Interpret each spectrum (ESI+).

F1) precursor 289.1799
m/z 81.070 | 164 (C6H9+); 93.070 | 210 (C7H9+); 95.086 | 342 (C7H11+); 105.070 | 194 (C8H9+); 107.085 | 224 (C8H11+); 109.065 | 250 (C7H9O+); 119.085 | 268 (C9H11+); 121.101 | 255; 123.080 | 282; 133.101 | 181; 135.080 | 354; 137.096 | 330 (C9H13O+); 145.101 | 254 (C11H13+); 147.081 | 162 (C10H11O+); 149.096 | 190 (C10H13O+); 157.101 | 166 (C12H13+); 159.092 | 333; 159.117 | 207 (C12H15+); 160.076 | 489; 171.117 | 201 (C13H15+); 173.097 | 236 (C12H13O+); 177.103 | 240; 187.112 | 216 (C13H15O+); 189.128 | 153 (C13H17O+); 202.122 | 324; 213.127 | 205 (C15H17O+ (loss of C3H8O2)); 229.122 | 189 (C15H17O2+ (loss of C3H8O)); 229.158 | 311 (C16H21O+ (loss of C2H4O2)); 230.117 | 598; 231.138 | 404 (C15H19O2+ (loss of C3H6O)); 243.138 | 184 (C16H19O2+ (loss of C2H6O)); 243.175 | 156 (C17H23O+ (loss of CH2O2)); 271.099 | 157; 271.133 | 237; 271.170 | 581 (C18H23O2+ (loss of H2O)); 289.180 | 1000 (C18H25O3+ (precursor))
ID: The ion is C18H25O3+. Estimated probability 0.95. RT 8.2 min.

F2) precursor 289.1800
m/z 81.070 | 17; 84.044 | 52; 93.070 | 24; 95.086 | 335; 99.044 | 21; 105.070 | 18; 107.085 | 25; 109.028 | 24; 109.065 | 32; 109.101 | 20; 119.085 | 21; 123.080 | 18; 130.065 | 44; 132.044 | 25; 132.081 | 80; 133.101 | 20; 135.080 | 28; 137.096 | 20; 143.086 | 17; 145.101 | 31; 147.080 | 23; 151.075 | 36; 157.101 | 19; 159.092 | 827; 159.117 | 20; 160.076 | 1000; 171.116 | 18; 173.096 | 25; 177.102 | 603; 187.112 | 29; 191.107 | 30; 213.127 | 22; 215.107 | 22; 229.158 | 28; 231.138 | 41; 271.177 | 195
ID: The ion is C18H25O3+. A better scan would help confirm this. Much of the strong signal is not assigned to this ion. RT 8.5 min.

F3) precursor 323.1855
m/z 81.070 | 184 (C6H9+); 83.049 | 124 (C5H7O+); 93.070 | 156 (C7H9+); 95.049 | 149 (C6H7O+); 95.086 | 182 (C7H11+); 97.065 | 123 (C6H9O+); 99.044 | 208 (C5H7O2+); 105.070 | 146 (C8H9+); 107.086 | 233 (C8H11+); 109.065 | 228 (C7H9O+); 109.101 | 271 (C8H13+); 111.081 | 124 (C7H11O+); 119.085 | 183 (C9H11+); 121.101 | 160; 123.081 | 176; 133.101 | 236; 137.060 | 287 (C8H9O2+); 137.096 | 139 (C9H13O+); 139.075 | 139 (C8H11O2+); 145.101 | 141 (C11H13+); 147.117 | 199 (C11H15+); 149.096 | 147 (C10H13O+); 151.076 | 180 (C9H11O2+); 152.071 | 152; 159.080 | 180 (C11H11O+); 159.117 | 144 (C12H15+); 189.128 | 159 (C13H17O+); 203.107 | 125 (C13H15O2+); 207.138 | 140 (C13H19O2+); 245.154 | 127 (C16H21O2+ (loss of C2H6O3)); 259.170 | 162 (C17H23O2+ (loss of CH2O2 + H2O)); 287.163 | 231 (C18H23O3+ (loss of 2 H2O)); 305.138 | 137; 305.174 | 524 (C18H25O4+ (loss of H2O)); 305.211 | 1000; 323.183 | 471 (C18H27O5+ (precursor))
ID: The ion is C18H27O5+. Estimated probability 0.99. RT 7.2 min.

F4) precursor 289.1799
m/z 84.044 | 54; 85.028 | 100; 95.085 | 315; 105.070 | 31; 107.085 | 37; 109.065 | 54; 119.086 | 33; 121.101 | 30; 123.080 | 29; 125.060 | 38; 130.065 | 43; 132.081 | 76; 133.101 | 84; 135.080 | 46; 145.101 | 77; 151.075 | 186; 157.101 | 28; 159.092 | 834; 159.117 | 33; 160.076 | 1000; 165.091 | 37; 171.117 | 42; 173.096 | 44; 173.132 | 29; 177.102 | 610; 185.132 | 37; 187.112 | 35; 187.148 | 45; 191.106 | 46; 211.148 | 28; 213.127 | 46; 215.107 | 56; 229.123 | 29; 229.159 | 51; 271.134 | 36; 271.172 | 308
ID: The ion is C18H25O3+. A better scan would help confirm this. Much of the strong signal is not assigned to this ion. RT 8.3 min.

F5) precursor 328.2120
m/z 81.070 | 220 (C6H9+); 85.028 | 116 (C4H5O2+); 93.070 | 171 (C7H9+); 95.085 | 190 (C7H11+); 99.044 | 126 (C5H7O2+); 105.070 | 182 (C8H9+); 107.085 | 188 (C8H11+); 109.101 | 113 (C8H13+); 114.055 | 120 (C5H8NO2+); 116.071 | 1000 (C5H10NO2+); 119.086 | 134 (C9H11+); 121.102 | 124; 125.096 | 165 (C8H13O+); 133.101 | 197; 147.117 | 109 (C11H15+); 164.107 | 215 (C10H14NO+); 177.128 | 112 (C12H17O+); 207.101 | 142; 227.107 | 184; 238.110 | 316; 245.118 | 127; 257.118 | 446; 258.125 | 148; 259.116 | 195; 268.120 | 424; 275.200 | 113; 279.160 | 106 (C16H23O4+ (loss of CH7NO)); 280.121 | 167; 282.207 | 206 (C16H28NO3+ (loss of CH2O2)); 287.129 | 325; 289.125 | 217; 293.175 | 222 (C17H25O4+ (loss of H2O + NH3)); 293.211 | 154; 298.131 | 869; 310.133 | 195; 328.212 | 276 (C17H30NO5+ (precursor))
ID: Tentative composition C17H30NO5+. Estimated probability 0.79. RT 8.5 min.

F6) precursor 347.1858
m/z 81.070 | 160 (C6H9+); 93.070 | 154 (C7H9+); 95.049 | 140 (C6H7O+); 95.085 | 127 (C7H11+); 107.085 | 190 (C8H11+); 109.101 | 127 (C8H13+); 119.085 | 146 (C9H11+); 121.101 | 143; 123.080 | 118; 131.049 | 130 (C9H7O+); 133.101 | 142; 135.080 | 283; 145.101 | 142 (C11H13+); 157.101 | 115 (C12H13+); 161.096 | 144 (C11H13O+); 171.117 | 129 (C13H15+); 189.127 | 161 (C13H17O+); 213.127 | 119 (C15H17O+); 231.138 | 195 (C15H19O2+); 241.097 | 181; 241.123 | 122 (C16H17O2+); 241.158 | 117 (C17H21O+); 255.113 | 964; 255.172 | 125; 269.154 | 146 (C18H21O2+ (loss of C2H6O3)); 283.107 | 877; 283.167 | 187; 287.165 | 159 (C18H23O3+ (loss of C2H4O2)); 289.096 | 123; 301.116 | 203; 301.177 | 201; 311.164 | 221 (C20H23O3+ (loss of 2 H2O)); 315.134 | 365; 329.138 | 237; 329.175 | 562 (C20H25O4+ (loss of H2O)); 347.184 | 1000 (C20H27O5+ (precursor))
ID: The ion is C20H27O5+. Estimated probability 0.97. RT 7.2 min.

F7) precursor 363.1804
m/z 81.070 | 136 (C6H9+); 93.070 | 154 (C7H9+); 95.049 | 114 (C6H7O+); 95.085 | 156 (C7H11+); 105.070 | 112 (C8H9+); 107.085 | 187 (C8H11+); 109.065 | 134 (C7H9O+); 109.101 | 123 (C8H13+); 119.086 | 173 (C9H11+); 121.101 | 119; 123.080 | 138; 133.101 | 148; 135.080 | 143; 145.101 | 121 (C11H13+); 147.080 | 118 (C10H11O+); 149.096 | 131 (C10H13O+); 151.075 | 120 (C9H11O2+); 157.101 | 131 (C12H13+); 159.117 | 133 (C12H15+); 161.096 | 129 (C11H13O+); 173.097 | 117 (C12H13O+); 187.111 | 116 (C13H15O+); 203.106 | 121 (C13H15O2+); 229.122 | 140 (C15H17O2+); 243.139 | 124 (C16H19O2+); 257.154 | 109 (C17H21O2+); 275.102 | 147; 279.124 | 486; 281.153 | 112 (C19H21O2+ (loss of CH6O4)); 285.149 | 129 (C18H21O3+ (loss of C2H6O3)); 299.164 | 238 (C19H23O3+ (loss of CH2O2 + H2O)); 317.175 | 246 (C19H25O4+ (loss of CH2O2)); 327.159 | 200 (C20H23O4+ (loss of 2 H2O)); 345.170 | 407 (C20H25O5+ (loss of H2O)); 345.207 | 129; 363.178 | 1000 (C20H27O6+ (precursor))
ID: Likely formula C20H26O6 ([M+H]+, ion C20H27O6+). Estimated probability 0.72. RT 7.1 min.
Structure candidates for C20H26O6 [M+H]+, most likely first: Nodosin, C=C1C(=O)C23CC1CC(O)C2C12COC(O)C1C(C)(C)CCC2OC3=O 15%; other 85%

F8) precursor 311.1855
m/z 81.070 | 43 (C6H9+); 83.049 | 26; 93.070 | 47 (C7H9+); 95.086 | 61 (C7H11+); 97.065 | 24; 99.080 | 53 (C6H11O+); 105.070 | 24; 107.085 | 43 (C8H11+); 109.065 | 26; 109.101 | 41 (C8H13+); 111.044 | 25; 116.071 | 67; 119.086 | 30; 121.101 | 55; 123.080 | 65; 133.065 | 26; 133.101 | 24; 139.112 | 97 (C9H15O+); 141.091 | 20; 149.096 | 31; 151.112 | 22; 163.112 | 23; 167.107 | 469 (C10H15O2+); 181.050 | 41 (C9H9O4+); 183.102 | 214 (C10H15O3+); 185.117 | 43 (C10H17O3+); 187.111 | 26; 191.106 | 25; 209.117 | 229 (C12H17O3+); 235.133 | 32; 237.112 | 139 (C13H17O4+ (loss of C4H10O)); 255.123 | 20; 265.180 | 1000 (C16H25O3+ (loss of CH2O2)); 275.201 | 36; 293.175 | 996 (C17H25O4+ (loss of H2O)); 311.187 | 184 (C17H27O5+ (precursor))
ID: The ion is C17H27O5+. A better scan would help confirm this. Estimated probability 0.96. RT 8.5 min.

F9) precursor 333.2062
m/z 81.070 | 202 (C6H9+); 93.070 | 198 (C7H9+); 95.049 | 143 (C6H7O+); 95.086 | 234 (C7H11+); 105.070 | 165 (C8H9+); 107.085 | 267 (C8H11+); 109.065 | 175 (C7H9O+); 109.101 | 216 (C8H13+); 119.085 | 246 (C9H11+); 121.101 | 181; 123.080 | 160; 131.086 | 163 (C10H11+); 133.101 | 200; 135.080 | 222; 145.101 | 233 (C11H13+); 147.117 | 137 (C11H15+); 149.096 | 154 (C10H13O+); 157.101 | 188 (C12H13+); 159.117 | 165 (C12H15+); 161.096 | 178 (C11H13O+); 171.117 | 174 (C13H15+); 175.112 | 171 (C12H15O+); 187.111 | 153 (C13H15O+); 199.112 | 138 (C14H15O+); 201.127 | 157 (C14H17O+); 213.127 | 193 (C15H17O+); 227.142 | 208 (C16H19O+); 269.153 | 179 (C18H21O2+ (loss of C2H8O2)); 269.188 | 177; 273.149 | 147 (C17H21O3+ (loss of C3H8O)); 283.108 | 517; 287.164 | 200 (C18H23O3+ (loss of C2H6O)); 297.185 | 167 (C20H25O2+ (loss of 2 H2O)); 315.159 | 405; 315.196 | 441 (C20H27O3+ (loss of H2O)); 333.205 | 1000 (C20H29O4+ (precursor))
ID: Likely formula C20H28O4 ([M+H]+, ion C20H29O4+). Estimated probability 0.84. RT 7.5 min.

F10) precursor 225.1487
m/z 81.070 | 104 (C6H9+); 83.086 | 74 (C6H11+); 93.070 | 236 (C7H9+); 95.049 | 63 (C6H7O+); 95.086 | 138 (C7H11+); 97.065 | 66 (C6H9O+); 99.044 | 1000 (C5H7O2+); 105.070 | 99 (C8H9+); 107.086 | 438 (C8H11+); 109.065 | 323 (C7H9O+); 109.101 | 104 (C8H13+); 111.080 | 61 (C7H11O+); 119.086 | 114 (C9H11+); 121.101 | 310; 123.080 | 345; 123.117 | 170 (C9H15+); 125.096 | 122 (C8H13O+); 131.086 | 55 (C10H11+ (loss of C3H10O3)); 133.101 | 229; 137.096 | 79 (C9H13O+ (loss of C4H8O2)); 139.112 | 58 (C9H15O+ (loss of C4H6O2)); 147.117 | 154 (C11H15+ (loss of C2H6O3)); 149.096 | 248 (C10H13O+ (loss of C3H8O2)); 151.112 | 160 (C10H15O+ (loss of C3H6O2)); 161.132 | 143 (C12H17+ (loss of CH2O2 + H2O)); 165.091 | 57 (C10H13O2+ (loss of C3H8O)); 165.110 | 101; 165.127 | 237 (C11H17O+ (loss of C2H4O2)); 167.107 | 393 (C10H15O2+ (loss of C3H6O)); 179.108 | 58; 179.143 | 145 (C12H19O+ (loss of CH2O2)); 183.138 | 374 (C11H19O2+ (loss of C2H2O)); 189.127 | 125 (C13H17O+ (loss of 2 H2O)); 207.138 | 235 (C13H19O2+ (loss of H2O)); 207.157 | 448; 225.148 | 240 (C13H21O3+ (precursor))
ID: Likely formula C13H20O3 ([M+H]+, ion C13H21O3+). Estimated probability 0.83. RT 8.0 min.

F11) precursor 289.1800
m/z 93.070 | 85 (C7H9+); 95.086 | 99 (C7H11+); 99.044 | 93 (C5H7O2+); 105.070 | 91 (C8H9+); 107.086 | 117 (C8H11+); 109.065 | 178 (C7H9O+); 109.101 | 94 (C8H13+); 119.086 | 98 (C9H11+); 123.080 | 94; 131.085 | 92 (C10H11+); 135.080 | 136; 144.081 | 116; 145.101 | 122 (C11H13+); 147.080 | 85 (C10H11O+); 151.075 | 152 (C9H11O2+); 157.101 | 83 (C12H13+); 159.117 | 100 (C12H15+); 161.096 | 91 (C11H13O+); 169.101 | 90 (C13H13+); 171.117 | 518 (C13H15+); 173.096 | 122 (C12H13O+); 185.133 | 101 (C14H17+); 187.112 | 130 (C13H15O+); 211.148 | 90 (C16H19+ (loss of C2H6O3)); 213.127 | 188 (C15H17O+ (loss of C3H8O2)); 225.164 | 106 (C17H21+ (loss of CH2O2 + H2O)); 229.159 | 120 (C16H21O+ (loss of C2H4O2)); 231.138 | 187 (C15H19O2+ (loss of C3H6O)); 243.112 | 315; 243.139 | 87; 243.173 | 206; 253.158 | 92 (C18H21O+ (loss of 2 H2O)); 271.107 | 1000; 271.139 | 173; 271.170 | 320 (C18H23O2+ (loss of H2O)); 289.182 | 415 (C18H25O3+ (precursor))
ID: The ion is C18H25O3+. Estimated probability 1.00. RT 7.2 min.

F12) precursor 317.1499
m/z 81.070 | 501 (C6H9+); 93.070 | 495 (C7H9+); 95.086 | 638 (C7H11+); 105.070 | 357 (C8H9+); 107.086 | 633 (C8H11+); 109.065 | 384 (C7H9O+); 109.101 | 534 (C8H13+); 119.085 | 567 (C9H11+); 121.101 | 569; 131.085 | 383 (C10H11+); 133.101 | 559; 135.080 | 392; 145.101 | 471 (C11H13+); 157.101 | 436 (C12H13+); 159.117 | 436 (C12H15+); 161.096 | 416 (C11H13O+); 169.100 | 327 (C13H13+); 171.117 | 402 (C13H15+); 173.096 | 344 (C12H13O+); 175.112 | 339 (C12H15O+); 183.117 | 334 (C14H15+); 187.112 | 463 (C13H15O+); 195.117 | 648 (C15H15+); 211.148 | 343 (C16H19+); 229.136 | 1000; 239.143 | 377; 253.159 | 403; 257.126 | 483; 257.154 | 505; 271.141 | 579; 271.170 | 530; 281.154 | 565; 289.154 | 654 (C16H21N2O3+ (loss of CO)); 299.134 | 849; 299.165 | 800; 299.201 | 468
ID: The ion is C17H21N2O4+. A better scan would help confirm this. Estimated probability 0.96. RT 7.4 min.

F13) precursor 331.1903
m/z 81.070 | 95 (C6H9+); 93.070 | 123 (C7H9+); 95.049 | 132 (C6H7O+); 95.085 | 107 (C7H11+); 105.070 | 106 (C8H9+); 107.086 | 161 (C8H11+); 109.065 | 123 (C7H9O+); 109.101 | 100 (C8H13+); 119.085 | 109 (C9H11+); 121.065 | 97 (C8H9O+); 121.101 | 129; 133.101 | 91; 135.080 | 101; 135.117 | 172 (C10H15+); 145.101 | 130 (C11H13+); 157.101 | 90 (C12H13+); 163.112 | 186 (C11H15O+); 165.127 | 301 (C11H17O+); 171.117 | 88 (C13H15+); 173.096 | 142 (C12H13O+); 177.090 | 84 (C11H13O2+); 187.112 | 118 (C13H15O+); 201.091 | 136 (C13H13O2+); 205.122 | 260 (C13H17O2+); 206.126 | 1000; 215.106 | 99 (C14H15O2+); 243.174 | 133 (C17H23O+ (loss of C3H4O3)); 267.174 | 90 (C19H23O+ (loss of CH2O2 + H2O)); 271.133 | 83 (C17H19O3+ (loss of C3H8O)); 271.169 | 288 (C18H23O2+ (loss of C2H4O2)); 285.149 | 91 (C18H21O3+ (loss of C2H6O)); 285.185 | 254 (C19H25O2+ (loss of CH2O2)); 295.170 | 101 (C20H23O2+ (loss of 2 H2O)); 313.147 | 120; 313.180 | 274 (C20H25O3+ (loss of H2O)); 331.189 | 979 (C20H27O4+ (precursor))
ID: The ion is C20H27O4+. Estimated probability 1.00. RT 7.9 min.

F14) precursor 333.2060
m/z 81.070 | 130 (C6H9+); 93.070 | 131 (C7H9+); 95.049 | 109 (C6H7O+); 95.086 | 149 (C7H11+); 105.070 | 121 (C8H9+); 107.086 | 185 (C8H11+); 109.065 | 140 (C7H9O+); 109.101 | 218 (C8H13+); 119.086 | 162 (C9H11+); 121.101 | 160; 123.080 | 118; 133.101 | 202; 135.080 | 162; 137.096 | 140 (C9H13O+); 145.101 | 146 (C11H13+); 147.117 | 111 (C11H15+); 149.096 | 120 (C10H13O+); 157.101 | 134 (C12H13+); 159.117 | 135 (C12H15+); 161.096 | 119 (C11H13O+); 163.112 | 122 (C11H15O+); 165.091 | 149 (C10H13O2+); 171.117 | 144 (C13H15+); 173.096 | 108 (C12H13O+); 175.112 | 124 (C12H15O+); 187.112 | 118 (C13H15O+); 201.128 | 172 (C14H17O+); 219.137 | 125 (C14H19O2+); 269.190 | 170 (C19H25O+ (loss of CH2O2 + H2O)); 287.164 | 145 (C18H23O3+ (loss of C2H6O)); 287.201 | 139 (C19H27O2+ (loss of CH2O2)); 297.148 | 107; 297.185 | 215 (C20H25O2+ (loss of 2 H2O)); 315.159 | 260; 315.196 | 452 (C20H27O3+ (loss of H2O)); 333.205 | 1000 (C20H29O4+ (precursor))
ID: Likely formula C20H28O4 ([M+H]+, ion C20H29O4+). Estimated probability 0.87. RT 8.1 min.

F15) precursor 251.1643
m/z 81.070 | 432 (C6H9+); 93.070 | 389 (C7H9+); 95.085 | 528 (C7H11+); 99.044 | 478 (C5H7O2+); 105.070 | 549 (C8H9+); 107.085 | 445 (C8H11+); 109.065 | 229 (C7H9O+); 109.101 | 289 (C8H13+); 119.085 | 421 (C9H11+); 121.065 | 252 (C8H9O+); 121.101 | 397; 123.080 | 244; 131.085 | 312 (C10H11+); 133.101 | 854; 135.080 | 251; 145.101 | 315 (C11H13+); 147.117 | 456 (C11H15+); 149.096 | 257 (C10H13O+); 157.101 | 259 (C12H13+ (loss of C3H10O3)); 159.117 | 368 (C12H15+ (loss of C3H8O3)); 163.112 | 269 (C11H15O+ (loss of C4H8O2)); 173.096 | 191 (C12H13O+ (loss of C3H10O2)); 173.132 | 666 (C13H17+ (loss of C2H6O3)); 175.112 | 677 (C12H15O+ (loss of C3H8O2)); 177.127 | 206 (C12H17O+ (loss of C3H6O2)); 187.148 | 377 (C14H19+ (loss of CH2O2 + H2O)); 191.143 | 369 (C13H19O+ (loss of C2H4O2)); 193.122 | 374 (C12H17O2+ (loss of C3H6O)); 197.132 | 252 (C15H17+ (loss of 3 H2O)); 205.122 | 281 (C13H17O2+ (loss of C2H6O)); 205.158 | 504 (C14H21O+ (loss of CH2O2)); 215.143 | 350 (C15H19O+ (loss of 2 H2O)); 223.169 | 191 (C14H23O2+ (loss of CO)); 233.118 | 339; 233.153 | 1000 (C15H21O2+ (loss of H2O)); 251.164 | 729 (C15H23O3+ (precursor))
ID: Likely formula C15H22O3 ([M+H]+, ion C15H23O3+). A better scan would help confirm this. Estimated probability 0.82. RT 8.7 min.

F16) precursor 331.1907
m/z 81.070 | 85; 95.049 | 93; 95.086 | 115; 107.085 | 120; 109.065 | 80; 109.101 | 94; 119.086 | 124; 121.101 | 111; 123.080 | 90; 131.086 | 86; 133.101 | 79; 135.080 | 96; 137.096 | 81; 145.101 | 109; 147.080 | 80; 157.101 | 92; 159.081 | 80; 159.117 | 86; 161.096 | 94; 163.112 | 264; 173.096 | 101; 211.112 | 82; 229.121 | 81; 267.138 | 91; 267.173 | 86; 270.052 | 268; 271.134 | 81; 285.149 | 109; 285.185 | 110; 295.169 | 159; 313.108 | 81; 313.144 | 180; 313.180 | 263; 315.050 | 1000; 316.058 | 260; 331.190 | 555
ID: The ion is C20H27O4+. RT 7.4 min.

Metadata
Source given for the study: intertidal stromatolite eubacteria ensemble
Mass spectrometer: Q Exactive
Sample metadata: site: S8; method: C18 reverse phase, positive ESI, Q Exactive; material: pool water (dissolved organic matter); setting: stromatolite barrage pool
Dataset: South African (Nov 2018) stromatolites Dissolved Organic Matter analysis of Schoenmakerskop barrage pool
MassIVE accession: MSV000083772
